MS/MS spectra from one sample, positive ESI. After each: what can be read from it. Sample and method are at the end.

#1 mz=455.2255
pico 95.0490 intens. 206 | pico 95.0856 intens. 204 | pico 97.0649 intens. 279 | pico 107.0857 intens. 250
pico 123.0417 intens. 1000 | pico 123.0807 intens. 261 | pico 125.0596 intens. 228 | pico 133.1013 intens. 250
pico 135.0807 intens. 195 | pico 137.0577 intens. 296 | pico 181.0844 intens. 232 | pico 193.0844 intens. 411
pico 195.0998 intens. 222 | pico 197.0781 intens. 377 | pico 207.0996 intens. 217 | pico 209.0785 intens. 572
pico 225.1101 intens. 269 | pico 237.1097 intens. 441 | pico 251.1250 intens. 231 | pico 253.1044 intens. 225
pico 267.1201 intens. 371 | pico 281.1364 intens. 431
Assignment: Candidate ion formulas, none certain: C21H36NaO9+ (90% of fragment height). By mass alone: 135.0807 C9H11O+, 133.1013 C10H13+, 125.0596 C7H9O2+, 107.0857 C8H11+, 97.0649 C6H9O+, 95.0856 C7H11+, 95.0490 C6H7O+. Observed at 9.5 min.

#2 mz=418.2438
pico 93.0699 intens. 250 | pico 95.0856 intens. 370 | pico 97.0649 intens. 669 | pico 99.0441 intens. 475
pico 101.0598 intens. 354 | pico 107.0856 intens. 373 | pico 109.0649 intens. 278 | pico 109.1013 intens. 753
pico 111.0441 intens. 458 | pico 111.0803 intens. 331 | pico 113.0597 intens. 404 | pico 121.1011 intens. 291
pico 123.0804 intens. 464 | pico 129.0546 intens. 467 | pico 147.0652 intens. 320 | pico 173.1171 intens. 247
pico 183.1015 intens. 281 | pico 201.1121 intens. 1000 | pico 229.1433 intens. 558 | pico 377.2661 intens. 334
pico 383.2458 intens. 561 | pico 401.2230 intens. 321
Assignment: Tentative composition C20H36NO8+. Observed at 9.6 min.
Peaks:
  229.1433: C12H21O4+
  201.1121: C10H17O4+
  183.1015: C10H15O3+
  173.1171: C9H17O3+
  147.0652: C6H11O4+
  129.0546: C6H9O3+
  121.1011: C9H13+
  113.0597: C6H9O2+
  111.0803: C7H11O+
  111.0441: C6H7O2+
  109.1013: C8H13+
  109.0649: C7H9O+
  107.0856: C8H11+
  101.0598: C5H9O2+
  99.0441: C5H7O2+
  97.0649: C6H9O+
  95.0856: C7H11+
  93.0699: C7H9+

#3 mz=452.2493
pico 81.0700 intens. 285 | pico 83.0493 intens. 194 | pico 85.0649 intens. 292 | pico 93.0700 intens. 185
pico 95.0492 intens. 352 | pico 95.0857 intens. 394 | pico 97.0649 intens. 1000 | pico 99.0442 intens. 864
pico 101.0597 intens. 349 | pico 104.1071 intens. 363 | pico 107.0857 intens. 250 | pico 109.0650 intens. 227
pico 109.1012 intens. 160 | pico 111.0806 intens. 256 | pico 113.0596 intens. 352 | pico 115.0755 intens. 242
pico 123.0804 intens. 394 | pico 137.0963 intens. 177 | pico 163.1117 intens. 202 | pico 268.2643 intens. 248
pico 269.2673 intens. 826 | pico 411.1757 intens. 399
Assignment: Tentative composition C20H38NO10+. A better scan would help confirm this. Observed at 9.6 min.
Peaks:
  268.2643: C17H34NO+
  163.1117: C11H15O+
  137.0963: C9H13O+
  115.0755: C6H11O2+
  113.0596: C6H9O2+
  111.0806: C7H11O+
  109.1012: C8H13+
  109.0650: C7H9O+
  107.0857: C8H11+
  101.0597: C5H9O2+
  99.0442: C5H7O2+
  97.0649: C6H9O+
  95.0857: C7H11+
  95.0492: C6H7O+
  93.0700: C7H9+
  85.0649: C5H9O+
  83.0493: C5H7O+
  81.0700: C6H9+

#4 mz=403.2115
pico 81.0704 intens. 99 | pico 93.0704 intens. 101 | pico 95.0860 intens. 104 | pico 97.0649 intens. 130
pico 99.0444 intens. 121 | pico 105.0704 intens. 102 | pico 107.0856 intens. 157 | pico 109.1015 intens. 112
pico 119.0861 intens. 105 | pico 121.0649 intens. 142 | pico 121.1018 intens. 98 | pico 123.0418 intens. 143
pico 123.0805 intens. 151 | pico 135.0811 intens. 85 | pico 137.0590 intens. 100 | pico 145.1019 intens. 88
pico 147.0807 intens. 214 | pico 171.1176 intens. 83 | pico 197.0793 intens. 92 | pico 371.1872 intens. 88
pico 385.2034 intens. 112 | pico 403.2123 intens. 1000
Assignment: Composition C23H31O6+; not identified further. A better scan would help confirm this. Observed at 9.6 min.
Peaks:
  403.2123: precursor
  171.1176: C13H15+
  147.0807: C10H11O+
  145.1019: C11H13+
  137.0590: C8H9O2+
  135.0811: C9H11O+
  121.1018: C9H13+
  121.0649: C8H9O+
  119.0861: C9H11+
  109.1015: C8H13+
  107.0856: C8H11+
  105.0704: C8H9+
  99.0444: C5H7O2+
  97.0649: C6H9O+
  95.0860: C7H11+
  93.0704: C7H9+
  81.0704: C6H9+

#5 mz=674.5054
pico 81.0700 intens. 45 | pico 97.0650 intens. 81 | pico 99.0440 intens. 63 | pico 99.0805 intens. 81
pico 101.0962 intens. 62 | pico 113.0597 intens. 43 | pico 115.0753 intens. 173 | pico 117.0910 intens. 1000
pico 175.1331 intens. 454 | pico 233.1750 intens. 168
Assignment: Likely PPG (11), CC(O)COC(C)COC(C)COC(C)COC(C)COC(C)COC(C)COC(C)COC(C)COC(C)COC(C)CO (C33H68O12, [M+NH4]+). Likely class: Organooxygen compounds. Observed at 9.6 min.
Peaks:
  233.1750: C12H25O4+
  175.1331: C9H19O3+
  117.0910: C6H13O2+
  115.0753: C6H11O2+
  113.0597: C6H9O2+
  101.0962: C6H13O+
  99.0805: C6H11O+
  99.0440: C5H7O2+
  97.0650: C6H9O+
  81.0700: C6H9+
Chance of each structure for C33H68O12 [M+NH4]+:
  0.70 PPG (11), CC(O)COC(C)COC(C)COC(C)COC(C)COC(C)COC(C)COC(C)COC(C)COC(C)COC(C)CO
  0.30 other

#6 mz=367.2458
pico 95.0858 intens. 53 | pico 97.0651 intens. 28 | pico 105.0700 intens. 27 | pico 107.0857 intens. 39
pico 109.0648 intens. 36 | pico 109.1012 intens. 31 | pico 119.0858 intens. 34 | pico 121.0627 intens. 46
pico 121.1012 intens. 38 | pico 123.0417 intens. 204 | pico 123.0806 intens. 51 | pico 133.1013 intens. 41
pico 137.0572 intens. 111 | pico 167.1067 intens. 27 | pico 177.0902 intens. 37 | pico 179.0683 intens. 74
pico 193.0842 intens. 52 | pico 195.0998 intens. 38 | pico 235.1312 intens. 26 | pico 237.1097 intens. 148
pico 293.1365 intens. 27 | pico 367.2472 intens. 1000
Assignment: C19H36NaO5+; most likely C19H36O5 as [M+Na]+. No structure assigned. Observed at 9.6 min.
Peaks:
  367.2472: precursor
  237.1097: C11H18NaO4+
  235.1312: C12H20NaO3+
  195.0998: C9H16NaO3+
  193.0842: C9H14NaO3+
  179.0683: C8H12NaO3+
  177.0902: C11H13O2+
  167.1067: C10H15O2+
  137.0572: C6H10NaO2+
  133.1013: C10H13+
  123.0417: C5H8NaO2+
  121.1012: C9H13+
  121.0627: C6H10NaO+
  119.0858: C9H11+
  109.1012: C8H13+
  109.0648: C7H9O+
  107.0857: C8H11+
  105.0700: C8H9+
  97.0651: C6H9O+
  95.0858: C7H11+

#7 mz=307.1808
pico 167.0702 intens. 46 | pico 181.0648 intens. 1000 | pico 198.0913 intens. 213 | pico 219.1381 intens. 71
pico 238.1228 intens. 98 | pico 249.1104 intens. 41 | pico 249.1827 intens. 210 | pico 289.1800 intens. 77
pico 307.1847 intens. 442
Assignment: Composition C20H23N2O+; not identified further. A better scan would help confirm this. Observed at 9.6 min.
Peaks:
  238.1228: C16H16NO+ loss of C4H7N
  198.0913: C13H12NO+
  181.0648: C13H9O+

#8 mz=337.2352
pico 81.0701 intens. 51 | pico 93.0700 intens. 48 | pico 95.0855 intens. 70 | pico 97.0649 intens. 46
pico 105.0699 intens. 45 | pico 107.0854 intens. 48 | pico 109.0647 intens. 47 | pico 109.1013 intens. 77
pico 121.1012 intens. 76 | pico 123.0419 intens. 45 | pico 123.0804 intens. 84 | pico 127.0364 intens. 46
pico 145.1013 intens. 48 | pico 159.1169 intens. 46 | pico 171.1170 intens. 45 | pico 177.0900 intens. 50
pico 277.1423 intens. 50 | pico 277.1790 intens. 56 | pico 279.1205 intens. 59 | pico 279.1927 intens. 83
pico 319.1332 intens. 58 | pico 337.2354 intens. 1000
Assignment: Tentative composition C18H34NaO4+. Observed at 9.6 min.
Peaks:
  337.2354: precursor
  279.1927: C15H28NaO3+ loss of C3H6O
  171.1170: C13H15+
  159.1169: C12H15+
  145.1013: C11H13+
  127.0364: C4H8NaO3+
  123.0419: C5H8NaO2+
  121.1012: C9H13+
  109.1013: C8H13+
  109.0647: C7H9O+
  107.0854: C8H11+
  105.0699: C8H9+
  97.0649: C6H9O+
  95.0855: C7H11+
  93.0700: C7H9+
  81.0701: C6H9+

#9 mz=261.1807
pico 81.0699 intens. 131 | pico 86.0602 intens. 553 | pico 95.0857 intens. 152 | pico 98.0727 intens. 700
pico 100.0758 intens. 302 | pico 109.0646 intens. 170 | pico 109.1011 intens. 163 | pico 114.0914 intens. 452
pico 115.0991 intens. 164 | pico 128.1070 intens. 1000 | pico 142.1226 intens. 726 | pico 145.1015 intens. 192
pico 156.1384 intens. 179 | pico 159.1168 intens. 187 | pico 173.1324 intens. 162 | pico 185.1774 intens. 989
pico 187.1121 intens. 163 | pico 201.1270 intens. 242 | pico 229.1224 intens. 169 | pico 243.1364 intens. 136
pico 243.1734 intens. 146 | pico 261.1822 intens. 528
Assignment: C12H25N2O4+; most likely C12H24N2O4 as [M+H]+. No structure assigned. Observed at 9.7 min.
Peaks:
  261.1822: precursor
  156.1384: C9H18NO+
  145.1015: C11H13+
  142.1226: C8H16NO+
  128.1070: C7H14NO+
  114.0914: C6H12NO+
  109.1011: C8H13+
  109.0646: C7H9O+
  100.0758: C5H10NO+
  95.0857: C7H11+
  86.0602: C4H8NO+
  81.0699: C6H9+

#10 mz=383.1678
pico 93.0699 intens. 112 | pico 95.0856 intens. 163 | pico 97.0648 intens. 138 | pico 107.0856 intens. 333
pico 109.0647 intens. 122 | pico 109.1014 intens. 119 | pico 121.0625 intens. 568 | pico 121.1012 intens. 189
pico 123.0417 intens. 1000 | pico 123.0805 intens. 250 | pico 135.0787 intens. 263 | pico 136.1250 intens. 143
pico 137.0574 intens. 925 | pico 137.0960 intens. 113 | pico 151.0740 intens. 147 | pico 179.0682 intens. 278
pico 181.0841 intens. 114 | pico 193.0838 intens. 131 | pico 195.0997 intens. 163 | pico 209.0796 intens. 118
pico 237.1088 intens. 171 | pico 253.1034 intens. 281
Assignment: C17H28NaO8+; most likely C17H28O8 as [M+Na]+. No structure assigned. Observed at 9.7 min.
Peaks:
  195.0997: C9H16NaO3+
  193.0838: C9H14NaO3+
  181.0841: C8H14NaO3+
  179.0682: C8H12NaO3+
  151.0740: C7H12NaO2+
  137.0960: C9H13O+
  137.0574: C6H10NaO2+
  135.0787: C7H12NaO+
  123.0417: C5H8NaO2+
  121.1012: C9H13+
  121.0625: C6H10NaO+
  109.1014: C8H13+
  109.0647: C7H9O+
  107.0856: C8H11+
  97.0648: C6H9O+
  95.0856: C7H11+
  93.0699: C7H9+

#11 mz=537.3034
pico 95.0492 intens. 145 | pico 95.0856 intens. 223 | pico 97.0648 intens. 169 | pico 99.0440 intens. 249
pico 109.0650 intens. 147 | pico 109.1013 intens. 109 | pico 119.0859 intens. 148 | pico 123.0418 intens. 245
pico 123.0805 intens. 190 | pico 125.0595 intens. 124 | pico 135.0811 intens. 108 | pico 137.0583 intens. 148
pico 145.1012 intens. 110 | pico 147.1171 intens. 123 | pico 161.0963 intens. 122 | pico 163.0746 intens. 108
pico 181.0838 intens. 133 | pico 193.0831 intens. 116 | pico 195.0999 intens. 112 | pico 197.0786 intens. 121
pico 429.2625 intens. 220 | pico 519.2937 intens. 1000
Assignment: Candidate ion formulas, none certain: C27H46NaO9+ (95% of fragment height). Losses from the precursor: H2O to 519.2937. By mass alone: 147.1171 C11H15+, 145.1012 C11H13+, 125.0595 C7H9O2+, 119.0859 C9H11+, 109.1013 C8H13+, 109.0650 C7H9O+, 99.0440 C5H7O2+, 97.0648 C6H9O+, 95.0856 C7H11+, 95.0492 C6H7O+. Observed at 9.7 min.

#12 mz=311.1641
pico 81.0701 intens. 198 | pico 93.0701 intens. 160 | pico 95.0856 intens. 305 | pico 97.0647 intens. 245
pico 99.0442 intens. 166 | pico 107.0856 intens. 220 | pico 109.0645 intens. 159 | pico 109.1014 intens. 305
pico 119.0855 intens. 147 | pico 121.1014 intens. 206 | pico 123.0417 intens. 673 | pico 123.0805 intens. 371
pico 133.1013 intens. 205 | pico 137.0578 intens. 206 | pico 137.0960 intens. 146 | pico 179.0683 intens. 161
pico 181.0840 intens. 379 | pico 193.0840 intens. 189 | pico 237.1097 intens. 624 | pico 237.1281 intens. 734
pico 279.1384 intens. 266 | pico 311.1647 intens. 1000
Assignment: Tentative composition C20H23O3+. Observed at 9.7 min.
Peaks:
  311.1647: precursor
  279.1384: C19H19O2+ loss of CH4O
  237.1281: C17H17O+ loss of C3H6O2
  137.0960: C9H13O+
  133.1013: C10H13+
  121.1014: C9H13+
  119.0855: C9H11+
  109.1014: C8H13+
  109.0645: C7H9O+
  107.0856: C8H11+
  99.0442: C5H7O2+
  97.0647: C6H9O+
  95.0856: C7H11+
  93.0701: C7H9+
  81.0701: C6H9+

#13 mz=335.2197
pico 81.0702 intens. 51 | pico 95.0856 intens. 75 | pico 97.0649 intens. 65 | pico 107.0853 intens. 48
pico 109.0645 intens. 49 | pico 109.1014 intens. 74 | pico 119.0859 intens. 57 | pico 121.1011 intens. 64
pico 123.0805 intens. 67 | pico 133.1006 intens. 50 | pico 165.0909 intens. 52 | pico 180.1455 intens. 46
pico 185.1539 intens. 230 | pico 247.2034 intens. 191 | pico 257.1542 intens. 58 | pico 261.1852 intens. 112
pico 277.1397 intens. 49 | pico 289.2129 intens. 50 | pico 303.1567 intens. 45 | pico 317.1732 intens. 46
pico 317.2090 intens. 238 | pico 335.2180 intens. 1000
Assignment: C18H32NaO4+; most likely C18H32O4 as [M+Na]+. No structure assigned. A better scan would help confirm this. Observed at 9.7 min.
Peaks:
  335.2180: precursor
  317.2090: C18H30NaO3+ loss of H2O
  261.1852: C17H25O2+ loss of CH7NaO2
  247.2034: C15H28NaO+ loss of C3H4O3
  185.1539: C11H21O2+
  165.0909: C10H13O2+
  133.1006: C10H13+
  121.1011: C9H13+
  119.0859: C9H11+
  109.1014: C8H13+
  109.0645: C7H9O+
  107.0853: C8H11+
  97.0649: C6H9O+
  95.0856: C7H11+
  81.0702: C6H9+

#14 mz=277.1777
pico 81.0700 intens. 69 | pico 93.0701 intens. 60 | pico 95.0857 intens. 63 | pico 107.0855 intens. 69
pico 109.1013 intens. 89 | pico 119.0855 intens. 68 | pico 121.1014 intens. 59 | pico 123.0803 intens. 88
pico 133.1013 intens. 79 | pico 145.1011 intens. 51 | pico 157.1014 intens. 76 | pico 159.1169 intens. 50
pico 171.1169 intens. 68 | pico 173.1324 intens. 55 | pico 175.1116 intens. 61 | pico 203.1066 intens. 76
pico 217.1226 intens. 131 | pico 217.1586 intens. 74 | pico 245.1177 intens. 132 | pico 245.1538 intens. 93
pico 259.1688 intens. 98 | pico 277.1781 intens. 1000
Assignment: C15H26NaO3+; most likely C15H26O3 as [M+Na]+. No structure assigned. A better scan would help confirm this. Observed at 9.7 min.
Peaks:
  277.1781: precursor
  217.1586: C15H21O+ loss of H5NaO2
  175.1116: C12H15O+
  173.1324: C13H17+
  171.1169: C13H15+
  159.1169: C12H15+
  157.1014: C12H13+
  145.1011: C11H13+
  133.1013: C10H13+
  121.1014: C9H13+
  119.0855: C9H11+
  109.1013: C8H13+
  107.0855: C8H11+
  95.0857: C7H11+
  93.0701: C7H9+
  81.0700: C6H9+

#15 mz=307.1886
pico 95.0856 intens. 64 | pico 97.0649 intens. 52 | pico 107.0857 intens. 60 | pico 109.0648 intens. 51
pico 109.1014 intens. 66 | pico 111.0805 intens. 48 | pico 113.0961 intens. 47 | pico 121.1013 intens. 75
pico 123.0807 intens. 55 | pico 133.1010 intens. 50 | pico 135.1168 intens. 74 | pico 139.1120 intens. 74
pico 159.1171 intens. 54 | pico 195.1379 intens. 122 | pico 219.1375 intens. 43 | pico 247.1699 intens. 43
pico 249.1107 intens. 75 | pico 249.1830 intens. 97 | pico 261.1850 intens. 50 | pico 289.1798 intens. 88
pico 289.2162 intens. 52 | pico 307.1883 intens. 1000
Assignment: C16H28NaO4+; most likely C16H28O4 as [M+Na]+. No structure assigned. Observed at 9.8 min.
Peaks:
  307.1883: precursor
  249.1830: C14H26NaO2+ loss of C2H2O2
  249.1107: C12H18NaO4+ loss of C4H10
  247.1699: C16H23O2+ loss of H5NaO2
  219.1375: C14H19O2+ loss of C2H9NaO2
  195.1379: C12H19O2+
  159.1171: C12H15+
  139.1120: C9H15O+
  135.1168: C10H15+
  133.1010: C10H13+
  121.1013: C9H13+
  113.0961: C7H13O+
  111.0805: C7H11O+
  109.1014: C8H13+
  109.0648: C7H9O+
  107.0857: C8H11+
  97.0649: C6H9O+
  95.0856: C7H11+

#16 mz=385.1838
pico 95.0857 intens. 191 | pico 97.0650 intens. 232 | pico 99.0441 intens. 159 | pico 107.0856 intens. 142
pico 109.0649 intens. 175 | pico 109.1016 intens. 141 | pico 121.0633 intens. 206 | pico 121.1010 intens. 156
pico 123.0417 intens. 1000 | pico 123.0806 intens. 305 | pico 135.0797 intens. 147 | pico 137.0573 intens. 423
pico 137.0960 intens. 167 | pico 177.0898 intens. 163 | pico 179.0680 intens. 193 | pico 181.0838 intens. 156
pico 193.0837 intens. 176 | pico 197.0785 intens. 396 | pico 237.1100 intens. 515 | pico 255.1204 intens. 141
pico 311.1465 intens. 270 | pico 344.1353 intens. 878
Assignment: Tentative composition C17H30NaO8+. Observed at 9.8 min.
Peaks:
  311.1465: C14H24NaO6+ loss of C3H6O2
  255.1204: C11H20NaO5+
  237.1100: C11H18NaO4+
  197.0785: C8H14NaO4+
  193.0837: C9H14NaO3+
  181.0838: C8H14NaO3+
  179.0680: C8H12NaO3+
  137.0960: C9H13O+
  137.0573: C6H10NaO2+
  135.0797: C9H11O+
  123.0417: C5H8NaO2+
  121.1010: C9H13+
  121.0633: C6H10NaO+
  109.1016: C8H13+
  109.0649: C7H9O+
  107.0856: C8H11+
  99.0441: C5H7O2+
  97.0650: C6H9O+
  95.0857: C7H11+

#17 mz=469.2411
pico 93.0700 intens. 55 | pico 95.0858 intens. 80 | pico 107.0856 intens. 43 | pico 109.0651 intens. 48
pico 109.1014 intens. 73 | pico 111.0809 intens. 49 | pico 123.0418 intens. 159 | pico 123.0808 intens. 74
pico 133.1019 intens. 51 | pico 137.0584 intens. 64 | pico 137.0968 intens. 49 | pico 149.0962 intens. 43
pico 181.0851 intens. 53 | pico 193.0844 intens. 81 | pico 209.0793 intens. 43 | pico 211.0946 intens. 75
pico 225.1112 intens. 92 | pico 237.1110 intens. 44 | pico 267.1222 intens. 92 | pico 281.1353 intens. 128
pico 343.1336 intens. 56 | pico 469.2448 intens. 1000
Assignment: By mass alone: 149.0962 C10H13O+, 111.0809 C7H11O+, 109.1014 C8H13+, 109.0651 C7H9O+, 107.0856 C8H11+, 95.0858 C7H11+, 93.0700 C7H9+. Observed at 9.8 min.

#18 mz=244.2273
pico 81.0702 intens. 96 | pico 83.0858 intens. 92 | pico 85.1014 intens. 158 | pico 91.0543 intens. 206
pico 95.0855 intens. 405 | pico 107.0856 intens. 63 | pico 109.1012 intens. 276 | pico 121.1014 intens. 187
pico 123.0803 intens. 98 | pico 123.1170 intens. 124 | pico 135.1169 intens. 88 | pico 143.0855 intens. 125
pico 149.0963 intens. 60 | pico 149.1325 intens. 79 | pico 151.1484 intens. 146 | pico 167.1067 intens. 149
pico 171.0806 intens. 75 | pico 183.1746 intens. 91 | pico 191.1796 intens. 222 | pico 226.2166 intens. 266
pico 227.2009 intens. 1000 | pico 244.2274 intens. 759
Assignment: [M+H]+ of C14H29NO2; a weak lead is N-lauroylethanolamine, CCCCCCCCCCCC(=O)NCCO or something close to it. Likely class: Organonitrogen compounds. Observed at 9.8 min.
Peaks:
  244.2274: precursor
  227.2009: C14H27O2+ loss of NH3
  226.2166: C14H28NO+ loss of H2O
  191.1796: C14H23+ loss of 2 H2O + NH3
  183.1746: C12H23O+ loss of C2H7NO
  151.1484: C11H19+ loss of C3H11NO2
  149.1325: C11H17+ loss of C3H13NO2
  123.1170: C9H15+
  121.1014: C9H13+
  109.1012: C8H13+
  107.0856: C8H11+
  95.0855: C7H11+
  91.0543: C7H7+
  85.1014: C6H13+
  83.0858: C6H11+
  81.0702: C6H9+

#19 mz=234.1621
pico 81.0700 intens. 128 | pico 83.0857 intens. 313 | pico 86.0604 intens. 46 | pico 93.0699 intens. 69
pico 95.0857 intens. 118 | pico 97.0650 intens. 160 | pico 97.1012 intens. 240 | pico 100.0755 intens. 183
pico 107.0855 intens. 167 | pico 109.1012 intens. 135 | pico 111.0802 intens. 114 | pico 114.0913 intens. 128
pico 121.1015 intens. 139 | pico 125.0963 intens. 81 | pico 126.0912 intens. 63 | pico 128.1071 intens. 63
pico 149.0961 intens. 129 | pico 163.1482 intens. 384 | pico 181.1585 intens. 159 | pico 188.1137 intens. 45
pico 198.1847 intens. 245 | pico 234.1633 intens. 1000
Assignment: Tentative composition C12H25ClNO+. Observed at 9.8 min.
Peaks:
  234.1633: precursor
  198.1847: C12H24NO+ loss of HCl
  128.1071: C7H14NO+
  125.0963: C8H13O+
  121.1015: C9H13+
  114.0913: C6H12NO+
  111.0802: C7H11O+
  109.1012: C8H13+
  107.0855: C8H11+
  100.0755: C5H10NO+
  97.1012: C7H13+
  97.0650: C6H9O+
  95.0857: C7H11+
  93.0699: C7H9+
  86.0604: C4H8NO+
  83.0857: C6H11+
  81.0700: C6H9+

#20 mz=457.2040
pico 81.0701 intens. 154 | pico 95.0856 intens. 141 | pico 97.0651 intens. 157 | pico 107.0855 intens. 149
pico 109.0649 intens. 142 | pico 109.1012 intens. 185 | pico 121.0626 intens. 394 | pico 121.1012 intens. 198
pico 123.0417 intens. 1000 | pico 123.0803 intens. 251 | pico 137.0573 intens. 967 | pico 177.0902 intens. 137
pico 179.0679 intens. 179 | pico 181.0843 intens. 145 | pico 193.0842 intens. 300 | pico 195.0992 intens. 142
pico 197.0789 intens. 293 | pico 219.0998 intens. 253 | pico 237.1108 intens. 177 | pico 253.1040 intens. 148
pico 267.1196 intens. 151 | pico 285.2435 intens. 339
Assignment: By mass alone: 121.1012 C9H13+, 109.1012 C8H13+, 109.0649 C7H9O+, 107.0855 C8H11+, 97.0651 C6H9O+, 95.0856 C7H11+, 81.0701 C6H9+. Observed at 9.8 min.

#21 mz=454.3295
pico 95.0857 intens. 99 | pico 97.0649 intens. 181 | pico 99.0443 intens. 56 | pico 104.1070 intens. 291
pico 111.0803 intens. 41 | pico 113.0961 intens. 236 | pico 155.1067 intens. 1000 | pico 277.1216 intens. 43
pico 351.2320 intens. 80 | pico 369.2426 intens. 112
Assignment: Probably LPC O-14:0, C22H48NO6P, as [M+H]+. A better scan would help confirm this. Observed at 9.9 min.
Peaks:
  155.1067: C9H15O2+
  113.0961: C7H13O+
  111.0803: C7H11O+
  104.1070: C5H14NO+
  99.0443: C5H7O2+
  97.0649: C6H9O+
  95.0857: C7H11+

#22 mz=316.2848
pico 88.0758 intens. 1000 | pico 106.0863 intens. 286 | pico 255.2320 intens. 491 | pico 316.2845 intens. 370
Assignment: Likely N,N-bis(2-hydroxyethyl)tetradecanamide, CCCCCCCCCCCCCC(=O)N(CCO)CCO or a close isomer (C18H37NO3, [M+H]+). Likely class: Fatty Acyls. Observed at 9.9 min.
Peaks:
  316.2845: precursor
  255.2320: C16H31O2+ loss of C2H7NO
  106.0863: C4H12NO2+
  88.0758: C4H10NO+
Chance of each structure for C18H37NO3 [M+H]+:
  0.72 N,N-bis(2-hydroxyethyl)tetradecanamide, CCCCCCCCCCCCCC(=O)N(CCO)CCO
  0.28 other

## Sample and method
Source given for the study: environmental samples
Acquired on: Q Exactive
Sample: material: seawater dissolved organic matter extract; setting: dark incubation experiment; time: initial; extract: PPL solid-phase extraction, methanol eluate
Project: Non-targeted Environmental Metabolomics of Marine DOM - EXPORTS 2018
Keywords: Metabolomics, DOM, Marine DOM, Phytoplankton
